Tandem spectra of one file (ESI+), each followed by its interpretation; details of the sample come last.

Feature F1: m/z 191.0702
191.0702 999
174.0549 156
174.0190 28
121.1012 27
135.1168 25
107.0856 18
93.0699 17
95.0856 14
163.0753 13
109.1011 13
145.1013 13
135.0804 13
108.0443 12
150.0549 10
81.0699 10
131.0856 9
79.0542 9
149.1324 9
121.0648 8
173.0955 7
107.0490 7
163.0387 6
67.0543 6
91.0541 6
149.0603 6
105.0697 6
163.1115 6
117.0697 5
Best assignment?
Composition C11H11O3+; not identified further. This ion alone may not settle the call. RT 0.1 min.

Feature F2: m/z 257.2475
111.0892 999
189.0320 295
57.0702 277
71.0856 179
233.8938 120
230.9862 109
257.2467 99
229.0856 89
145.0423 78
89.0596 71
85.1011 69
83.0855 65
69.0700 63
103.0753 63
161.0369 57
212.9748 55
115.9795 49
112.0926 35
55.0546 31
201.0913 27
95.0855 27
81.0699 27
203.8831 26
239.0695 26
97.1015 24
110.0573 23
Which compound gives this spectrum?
Ion formula probably C16H33O2+. Some main peaks are unassigned, so the spectrum may be mixed. RT 0.2 min.

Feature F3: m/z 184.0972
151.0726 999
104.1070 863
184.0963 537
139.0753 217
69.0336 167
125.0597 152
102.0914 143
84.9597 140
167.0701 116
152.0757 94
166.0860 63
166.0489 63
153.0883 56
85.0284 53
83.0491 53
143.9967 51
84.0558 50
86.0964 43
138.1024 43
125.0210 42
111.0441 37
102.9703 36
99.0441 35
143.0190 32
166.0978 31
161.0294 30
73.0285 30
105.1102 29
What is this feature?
Ion formula probably C9H14NO3+. RT 0.2 min.

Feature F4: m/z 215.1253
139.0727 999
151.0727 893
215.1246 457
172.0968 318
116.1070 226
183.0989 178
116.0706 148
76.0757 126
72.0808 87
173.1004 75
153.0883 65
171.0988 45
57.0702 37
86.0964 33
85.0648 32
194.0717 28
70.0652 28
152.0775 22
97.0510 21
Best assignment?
Tentatively 2-N,4-N-bis(methoxymethyl)-1,3,5-triazine-2,4,6-triamine, COCNc1nc(N)nc(NCOC)n1 (C7H14N6O2, [M+H]+). Confidence 0.67. RT 0.3 min.
Possible structures for C7H14N6O2 [M+H]+ (probability): 2-N,4-N-bis(methoxymethyl)-1,3,5-triazine-2,4,6-triamine, COCNc1nc(N)nc(NCOC)n1: 67%; 2-N,2-N-bis(methoxymethyl)-1,3,5-triazine-2,4,6-triamine, COCN(COC)c1nc(N)nc(N)n1: 10%; not listed: 23%
Assigned peaks: 72.0808 C4H10N+; 76.0757 C3H10NO+; 183.0989 C6H11N6O+; 215.1246 precursor

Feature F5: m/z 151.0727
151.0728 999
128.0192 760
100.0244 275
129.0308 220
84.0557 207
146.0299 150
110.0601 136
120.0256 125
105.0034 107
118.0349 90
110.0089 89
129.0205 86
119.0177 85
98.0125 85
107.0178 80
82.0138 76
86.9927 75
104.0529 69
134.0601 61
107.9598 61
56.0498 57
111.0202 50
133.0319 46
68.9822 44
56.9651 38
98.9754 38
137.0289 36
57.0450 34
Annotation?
By mass alone: 110.0601 C6H8NO+, 84.0557 C3H6N3+. No confident formula. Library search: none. RT 0.3 min.

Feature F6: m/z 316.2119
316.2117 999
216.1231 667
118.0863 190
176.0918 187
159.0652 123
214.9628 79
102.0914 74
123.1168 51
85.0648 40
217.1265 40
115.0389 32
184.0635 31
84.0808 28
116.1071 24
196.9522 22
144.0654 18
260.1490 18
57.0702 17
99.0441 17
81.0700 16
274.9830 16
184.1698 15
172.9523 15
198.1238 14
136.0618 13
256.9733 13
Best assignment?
Tentatively COC(=O)CCC(=O)OCCN1C(C)(C)CC(O)CC1(C)C (C16H29NO5, [M+H]+). Confidence 0.62. RT 0.3 min.
Possible structures for C16H29NO5 [M+H]+ (probability): COC(=O)CCC(=O)OCCN1C(C)(C)CC(O)CC1(C)C: 62%; C=C(CC(=O)OC)OOCCN1C(C)(C)CC(O)CC1(C)C: 6%; COC(=O)CCC(=O)OCCN1C(C)(C)CCC(O)C1(C)C: 3%; not listed: 29%
Assigned peaks: 84.0808 C5H10N+; 85.0648 C5H9O+; 102.0914 C5H12NO+; 115.0389 C5H7O3+; 118.0863 C5H12NO2+; 123.1168 C9H15+; 159.0652 C7H11O4+; 176.0918 C7H14NO4+; 216.1231 C10H18NO4+; 316.2117 precursor

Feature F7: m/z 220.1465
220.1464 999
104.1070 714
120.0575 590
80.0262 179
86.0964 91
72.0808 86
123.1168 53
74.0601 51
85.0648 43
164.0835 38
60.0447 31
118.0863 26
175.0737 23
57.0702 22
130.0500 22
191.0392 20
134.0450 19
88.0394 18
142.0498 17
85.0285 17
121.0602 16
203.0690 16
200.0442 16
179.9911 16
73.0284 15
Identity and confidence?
Ion C11H23ClNO+, likely [M+H]+ of C11H22ClNO; structure open. Confidence 0.77. RT 0.3 min.
Possible structures for C11H22ClNO [M+H]+ (probability): CC1(C)CC(O)CC(C)(C)N1CCCl (in silico): 13%; not listed: 87%
Assigned peaks: 60.0447 C2H6NO+; 72.0808 C4H10N+; 74.0601 C3H8NO+; 80.0262 C2H7ClN+; 85.0648 C5H9O+; 86.0964 C5H12N+; 104.1070 C5H14NO+; 120.0575 C5H11ClN+; 123.1168 C9H15+; 164.0835 C7H15ClNO+; 220.1464 precursor

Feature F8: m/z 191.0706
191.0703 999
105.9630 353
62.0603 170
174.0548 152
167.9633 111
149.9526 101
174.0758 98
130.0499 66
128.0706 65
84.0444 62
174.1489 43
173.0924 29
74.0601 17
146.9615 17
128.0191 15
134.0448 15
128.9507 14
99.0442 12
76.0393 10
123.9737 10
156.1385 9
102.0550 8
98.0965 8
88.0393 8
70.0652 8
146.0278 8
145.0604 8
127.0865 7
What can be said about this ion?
Ion formula probably C11H11O3+. A better scan would help confirm this. RT 0.3 min.

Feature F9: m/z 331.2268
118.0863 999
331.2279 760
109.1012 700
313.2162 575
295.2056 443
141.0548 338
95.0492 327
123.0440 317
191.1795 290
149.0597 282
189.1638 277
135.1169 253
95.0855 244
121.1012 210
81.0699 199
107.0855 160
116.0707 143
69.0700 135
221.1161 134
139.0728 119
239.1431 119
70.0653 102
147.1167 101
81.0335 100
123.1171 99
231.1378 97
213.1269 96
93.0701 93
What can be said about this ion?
Neutral losses: H2O to 313.2162, 2 H2O to 295.2056. By mass alone: 147.1167 C11H15+, 141.0548 C7H9O3+, 135.1169 C10H15+, 123.1171 C9H15+, 123.0440 C7H7O2+, 121.1012 C9H13+, 118.0863 C5H12NO2+, 116.0707 C5H10NO2+, 109.1012 C8H13+, 107.0855 C8H11+, 95.0855 C7H11+, 95.0492 C6H7O+, 93.0701 C7H9+, 81.0699 C6H9+, 81.0335 C5H5O+, 70.0653 C4H8N+, 69.0700 C5H9+. No confident formula. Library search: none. RT 0.3 min.

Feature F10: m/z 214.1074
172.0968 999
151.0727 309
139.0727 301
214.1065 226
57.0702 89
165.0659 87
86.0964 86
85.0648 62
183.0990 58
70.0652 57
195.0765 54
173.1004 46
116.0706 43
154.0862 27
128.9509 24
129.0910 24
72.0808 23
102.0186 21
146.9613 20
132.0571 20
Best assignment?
Ion C10H16NO4+, likely [M+H]+ of C10H15NO4; structure open. Confidence 0.72. RT 0.4 min.
Assigned peaks: 57.0702 C4H9+; 70.0652 C4H8N+; 85.0648 C5H9O+; 86.0964 C5H12N+; 116.0706 C5H10NO2+; 172.0968 C8H14NO3+; 214.1065 precursor

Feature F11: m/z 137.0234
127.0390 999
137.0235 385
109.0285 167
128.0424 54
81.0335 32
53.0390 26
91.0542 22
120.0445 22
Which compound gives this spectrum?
Composition C7H5O3+; not identified further. RT 0.4 min.

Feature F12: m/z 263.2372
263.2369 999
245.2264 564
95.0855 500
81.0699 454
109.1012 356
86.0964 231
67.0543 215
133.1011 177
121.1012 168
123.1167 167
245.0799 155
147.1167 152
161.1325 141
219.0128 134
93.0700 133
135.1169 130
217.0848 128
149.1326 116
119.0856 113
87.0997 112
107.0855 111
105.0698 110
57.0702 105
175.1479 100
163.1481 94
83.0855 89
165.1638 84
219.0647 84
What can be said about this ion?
Neutral losses: H2O to 245.2264. By mass alone: 165.1638 C12H21+, 163.1481 C12H19+, 161.1325 C12H17+, 149.1326 C11H17+, 147.1167 C11H15+, 135.1169 C10H15+, 133.1011 C10H13+, 123.1167 C9H15+, 121.1012 C9H13+, 119.0856 C9H11+, 109.1012 C8H13+, 107.0855 C8H11+, 105.0698 C8H9+, 95.0855 C7H11+, 93.0700 C7H9+, 83.0855 C6H11+, 81.0699 C6H9+, 67.0543 C5H7+, 57.0702 C4H9+. No confident formula. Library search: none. RT 0.4 min.

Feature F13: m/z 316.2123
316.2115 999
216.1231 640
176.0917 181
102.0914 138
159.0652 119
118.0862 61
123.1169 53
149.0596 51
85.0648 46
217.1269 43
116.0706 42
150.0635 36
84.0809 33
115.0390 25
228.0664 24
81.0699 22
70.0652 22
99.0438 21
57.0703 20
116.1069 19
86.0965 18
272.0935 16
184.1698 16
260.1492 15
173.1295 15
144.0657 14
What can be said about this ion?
Tentatively COC(=O)CCC(=O)OCCN1C(C)(C)CC(O)CC1(C)C (C16H29NO5, [M+H]+). Confidence 0.63. RT 0.5 min.
Possible structures for C16H29NO5 [M+H]+ (probability): COC(=O)CCC(=O)OCCN1C(C)(C)CC(O)CC1(C)C: 63%; C=C(CC(=O)OC)OOCCN1C(C)(C)CC(O)CC1(C)C: 6%; COC(=O)CCC(=O)OCCN1C(C)(C)CCC(O)C1(C)C: 3%; not listed: 28%
Assigned peaks: 84.0809 C5H10N+; 85.0648 C5H9O+; 102.0914 C5H12NO+; 116.0706 C5H10NO2+; 118.0862 C5H12NO2+; 123.1169 C9H15+; 149.0596 C9H9O2+; 159.0652 C7H11O4+; 176.0917 C7H14NO4+; 216.1231 C10H18NO4+; 316.2115 precursor

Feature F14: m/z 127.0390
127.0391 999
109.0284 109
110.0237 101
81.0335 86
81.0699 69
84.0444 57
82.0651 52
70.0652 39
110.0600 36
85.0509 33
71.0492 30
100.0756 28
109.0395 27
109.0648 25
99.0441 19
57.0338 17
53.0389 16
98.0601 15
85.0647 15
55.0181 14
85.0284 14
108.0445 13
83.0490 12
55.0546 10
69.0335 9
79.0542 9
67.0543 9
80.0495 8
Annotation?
Neutral losses: H2O to 109.0284, CO to 99.0441, CH2O2 to 81.0335, C2H2O3 to 53.0389. By mass alone: 109.0284 C6H5O2+, 99.0441 C5H7O2+, 85.0284 C4H5O2+, 83.0490 C5H7O+, 81.0335 C5H5O+, 79.0542 C6H7+, 71.0492 C4H7O+, 69.0335 C4H5O+, 67.0543 C5H7+, 57.0338 C3H5O+, 55.0546 C4H7+, 55.0181 C3H3O+, 53.0389 C4H5+. No confident formula. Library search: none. RT 0.5 min.

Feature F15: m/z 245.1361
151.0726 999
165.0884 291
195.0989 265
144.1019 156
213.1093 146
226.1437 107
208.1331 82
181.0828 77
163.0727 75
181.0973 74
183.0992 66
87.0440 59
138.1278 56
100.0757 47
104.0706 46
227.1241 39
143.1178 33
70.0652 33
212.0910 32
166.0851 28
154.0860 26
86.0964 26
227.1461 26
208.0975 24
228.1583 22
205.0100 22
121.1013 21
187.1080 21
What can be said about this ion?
Ion formula probably C8H17N6O3+. A better scan would help confirm this. Confidence 0.60. RT 0.5 min.
Possible structures for C8H16N6O3 [M+H]+ (probability): COCNc1nc(NCO)nc(NCOC)n1: 21%; COCN(COC)c1nc(N)nc(NCO)n1: 10%; not listed: 69%
Assigned peaks: 87.0440 C4H7O2+; 100.0757 C5H10NO+; 104.0706 C4H10NO2+; 163.0727 C6H7N6+; 165.0884 C6H9N6+; 181.0828 C6H9N6O+; 183.0992 C6H11N6O+; 195.0989 C7H11N6O+; 213.1093 C7H13N6O2+

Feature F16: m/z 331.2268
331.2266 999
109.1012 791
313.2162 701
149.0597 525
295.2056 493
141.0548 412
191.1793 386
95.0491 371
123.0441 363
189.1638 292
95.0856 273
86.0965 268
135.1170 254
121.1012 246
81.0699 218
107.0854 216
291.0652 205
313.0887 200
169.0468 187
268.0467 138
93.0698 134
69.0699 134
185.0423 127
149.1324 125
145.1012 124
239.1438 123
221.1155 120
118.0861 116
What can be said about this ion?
Neutral losses: H2O to 313.2162, 2 H2O to 295.2056. By mass alone: 149.1324 C11H17+, 145.1012 C11H13+, 141.0548 C7H9O3+, 135.1170 C10H15+, 123.0441 C7H7O2+, 121.1012 C9H13+, 118.0861 C5H12NO2+, 109.1012 C8H13+, 107.0854 C8H11+, 95.0856 C7H11+, 95.0491 C6H7O+, 93.0698 C7H9+, 86.0965 C5H12N+, 81.0699 C6H9+, 69.0699 C5H9+. Possible markers: 86.0965 (leucine or isoleucine immonium). No confident formula. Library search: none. RT 0.6 min.

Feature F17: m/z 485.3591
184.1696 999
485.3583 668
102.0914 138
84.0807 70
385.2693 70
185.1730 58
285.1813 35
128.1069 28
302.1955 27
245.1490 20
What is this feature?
Ion formula probably C26H49N2O6+. Confidence 0.50. RT 0.6 min.
Possible structures for C26H48N2O6 [M+H]+ (probability): CC1(C)CC(O)CC(C)(C)N1CCOC(=O)CCC(=O)OCCN1C(C)(C)CC(O)CC1(C)C (in silico): 16%; not listed: 84%
Assigned peaks: 84.0807 C5H10N+; 102.0914 C5H12NO+; 184.1696 C11H22NO+; 385.2693 C20H37N2O5+; 485.3583 precursor

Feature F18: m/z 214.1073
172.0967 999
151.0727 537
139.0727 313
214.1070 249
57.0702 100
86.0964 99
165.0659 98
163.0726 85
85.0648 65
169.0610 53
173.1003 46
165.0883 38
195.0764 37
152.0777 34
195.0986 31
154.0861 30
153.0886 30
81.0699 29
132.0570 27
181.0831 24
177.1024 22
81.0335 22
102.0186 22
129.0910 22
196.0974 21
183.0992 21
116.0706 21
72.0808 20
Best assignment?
Ion C10H16NO4+, likely [M+H]+ of C10H15NO4; structure open. Confidence 0.86. RT 0.6 min.
Assigned peaks: 57.0702 C4H9+; 85.0648 C5H9O+; 86.0964 C5H12N+; 172.0967 C8H14NO3+; 214.1070 precursor

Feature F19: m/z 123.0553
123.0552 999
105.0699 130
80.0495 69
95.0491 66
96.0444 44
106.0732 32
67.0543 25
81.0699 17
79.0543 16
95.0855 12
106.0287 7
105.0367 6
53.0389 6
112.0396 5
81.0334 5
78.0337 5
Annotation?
Composition C6H7N2O+; not identified further. RT 0.6 min.

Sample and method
MS platform: Q Exactive
Study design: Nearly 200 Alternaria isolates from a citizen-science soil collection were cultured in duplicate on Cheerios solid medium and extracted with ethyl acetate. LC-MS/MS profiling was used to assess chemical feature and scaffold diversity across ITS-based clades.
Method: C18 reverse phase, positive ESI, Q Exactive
Run type: pooled QC
Dataset: Chemical and Genetic Fungal Diversity
Keywords: LCMS, ALTERNARIA
